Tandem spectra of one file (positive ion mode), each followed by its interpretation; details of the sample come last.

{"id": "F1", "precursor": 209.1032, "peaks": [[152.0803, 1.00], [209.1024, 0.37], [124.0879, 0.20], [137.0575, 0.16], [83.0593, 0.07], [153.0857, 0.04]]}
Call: [M+H]+ of C9H12N4O2; best candidate, uncertain: 8-methylcaffeine, Cc1nc2c(c(=O)n(C)c(=O)n2C)n1C. Likely class: Imidazopyrimidines. RT = 185 s.
Peak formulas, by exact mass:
  209.1024 precursor
  152.0803 C7H10N3O+ (loss of C2H3NO)
  83.0593 C4H7N2+
Structure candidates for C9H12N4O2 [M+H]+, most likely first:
  8-methylcaffeine, Cc1nc2c(c(=O)n(C)c(=O)n2C)n1C 65%
  other 35%

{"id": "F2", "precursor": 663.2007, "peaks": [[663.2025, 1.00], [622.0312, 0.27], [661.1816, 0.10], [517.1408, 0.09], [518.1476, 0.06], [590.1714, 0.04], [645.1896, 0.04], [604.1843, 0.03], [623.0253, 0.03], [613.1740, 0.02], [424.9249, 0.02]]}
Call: Precursor loses H2O to 645.1896, C6H10O4 to 517.1408. RT = 329 s

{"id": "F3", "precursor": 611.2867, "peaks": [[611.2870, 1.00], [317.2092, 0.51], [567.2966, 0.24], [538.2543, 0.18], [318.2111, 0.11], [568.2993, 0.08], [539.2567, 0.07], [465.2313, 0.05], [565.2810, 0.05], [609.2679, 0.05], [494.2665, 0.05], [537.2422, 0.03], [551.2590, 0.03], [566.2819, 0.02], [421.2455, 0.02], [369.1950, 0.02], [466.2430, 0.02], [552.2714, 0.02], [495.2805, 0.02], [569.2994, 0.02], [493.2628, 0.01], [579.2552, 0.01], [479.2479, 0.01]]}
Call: Tentative composition C35H39N4O6+. Likely class: Tetrapyrroles and derivatives. RT = 437 s.
Peak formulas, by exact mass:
  611.2870 precursor
  567.2966 C34H39N4O4+ (loss of CO2)
  565.2810 C34H37N4O4+ (loss of CH2O2)
  551.2590 C33H35N4O4+ (loss of C2H4O2)
  538.2543 C34H36NO5+ (loss of CH3N3O)
  494.2665 C33H36NO3+
  465.2313 C34H29N2+
  369.1950 C25H25N2O+
  317.2092 C20H29O3+
Structure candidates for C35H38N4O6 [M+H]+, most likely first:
  CCC1c2cc3[nH]c4c(c3C)C(=O)C(C(=O)O)c4c3nc(cc4[nH]c(cc(n2)C1C)c(C(C)=O)c4C)C(C)C3CCC(=O)OC 8%
  C=Cc1c(C)c2cc3nc(c(CC(=O)OC)c4nc(cc5[nH]c(cc1[nH]2)c(C)c5CC)C(C)=C4C(=O)O)C(CCC(=O)O)C3C 7%
  C=CC1=C(C)C(C=c2[nH]c(=Cc3[nH]c(C=C4NC(=O)C(C)=C4C=C)c(C)c3CCC(=O)OC)c(CCC(=O)OC)c2C)=NC1=O 6%
  other 79%

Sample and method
Source given for the study: food metagenome
MS platform: maXis
Study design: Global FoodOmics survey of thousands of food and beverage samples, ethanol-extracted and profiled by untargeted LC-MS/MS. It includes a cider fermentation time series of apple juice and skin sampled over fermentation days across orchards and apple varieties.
Material: food
Method: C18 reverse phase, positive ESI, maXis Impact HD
Extract: ethanol-water
Data set: GFOP - Food - Plate1-26;28
Accession: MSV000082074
